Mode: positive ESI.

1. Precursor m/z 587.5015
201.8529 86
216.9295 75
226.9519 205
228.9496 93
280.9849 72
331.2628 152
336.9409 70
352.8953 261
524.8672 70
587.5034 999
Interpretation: Tentative composition C38H67O4+. This scan alone may not settle the call. Observed at 579 s.

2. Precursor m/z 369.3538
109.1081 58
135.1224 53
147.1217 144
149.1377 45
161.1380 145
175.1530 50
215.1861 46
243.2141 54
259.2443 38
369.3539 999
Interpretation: Tentative composition C27H45+. Observed at 569 s.

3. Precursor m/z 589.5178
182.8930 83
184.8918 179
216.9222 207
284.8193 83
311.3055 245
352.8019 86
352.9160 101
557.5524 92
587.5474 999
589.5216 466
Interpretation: Ion formula C36H70NaO4+; adduct and structure open. Another ion of the same compound would help confirm this. Some main peaks are unassigned, so the spectrum may be mixed. Observed at 564 s.

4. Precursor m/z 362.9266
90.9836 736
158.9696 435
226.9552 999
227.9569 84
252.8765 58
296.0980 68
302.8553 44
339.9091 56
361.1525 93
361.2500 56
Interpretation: Likely inorganic or metal-containing ion. Observed at 563 s.

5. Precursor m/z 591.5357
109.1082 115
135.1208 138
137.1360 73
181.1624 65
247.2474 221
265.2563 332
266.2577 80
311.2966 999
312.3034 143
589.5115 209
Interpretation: Tentative composition C38H71O4+. Observed at 569 s.
Annotated peaks: 311.2966 C20H39O2+

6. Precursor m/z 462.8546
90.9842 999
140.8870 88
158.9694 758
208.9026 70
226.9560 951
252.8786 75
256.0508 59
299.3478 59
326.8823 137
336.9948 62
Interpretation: Likely inorganic or metal-containing ion. This scan alone may not settle the call. Observed at 575 s.

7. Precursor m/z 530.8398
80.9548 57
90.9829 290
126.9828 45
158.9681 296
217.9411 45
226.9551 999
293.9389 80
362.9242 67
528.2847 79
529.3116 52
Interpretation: Likely inorganic or metal-containing ion. This scan alone may not settle the call. Observed at 572 s.

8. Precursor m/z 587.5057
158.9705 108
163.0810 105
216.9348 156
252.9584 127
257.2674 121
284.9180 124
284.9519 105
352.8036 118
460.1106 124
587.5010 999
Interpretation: Tentative composition C38H67O4+. This scan alone may not settle the call. Observed at 578 s.

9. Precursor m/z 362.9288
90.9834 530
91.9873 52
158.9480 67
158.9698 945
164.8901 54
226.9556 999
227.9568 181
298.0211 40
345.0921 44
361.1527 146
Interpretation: Likely inorganic or metal-containing ion. Observed at 578 s.

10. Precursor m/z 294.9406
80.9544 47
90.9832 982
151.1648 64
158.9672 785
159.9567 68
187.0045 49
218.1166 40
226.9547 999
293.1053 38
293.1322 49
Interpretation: Likely inorganic or metal-containing ion. Observed at 579 s.

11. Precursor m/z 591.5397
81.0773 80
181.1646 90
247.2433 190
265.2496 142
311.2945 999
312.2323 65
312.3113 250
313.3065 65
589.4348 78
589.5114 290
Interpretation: Ion formula C38H71O4+; adduct and structure open. This scan alone may not settle the call. Observed at 568 s.
Annotated peaks: 311.2945 C20H39O2+ | 247.2433 C18H31+

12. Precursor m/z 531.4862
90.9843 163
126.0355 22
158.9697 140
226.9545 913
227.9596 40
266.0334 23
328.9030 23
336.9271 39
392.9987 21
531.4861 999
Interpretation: Ion formula C32H64N2NaO2+; adduct and structure open. Another ion of the same compound would help confirm this. Some main peaks are unassigned, so the spectrum may be mixed. Observed at 576 s.

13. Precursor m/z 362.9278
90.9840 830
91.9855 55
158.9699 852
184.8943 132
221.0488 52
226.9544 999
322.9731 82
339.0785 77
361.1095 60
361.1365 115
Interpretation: Likely inorganic or metal-containing ion. Observed at 575 s.

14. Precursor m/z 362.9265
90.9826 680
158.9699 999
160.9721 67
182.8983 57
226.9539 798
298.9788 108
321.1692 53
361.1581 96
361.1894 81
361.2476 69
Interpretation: Likely inorganic or metal-containing ion. Observed at 576 s.

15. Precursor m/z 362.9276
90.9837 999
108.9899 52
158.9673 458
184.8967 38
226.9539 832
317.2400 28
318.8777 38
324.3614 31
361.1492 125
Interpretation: Likely inorganic or metal-containing ion. Observed at 577 s.

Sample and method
Source: Homo sapiens
Mass spectrometer: impact
Run details: method: C18 reverse phase, ESI positive, Maxis Impact HD; material: feces; clinical group: healthy; time: day 24; extract: ethanol-water (9:1)
Title: Malawi Legume Study
Tags: Stool, metabolomics
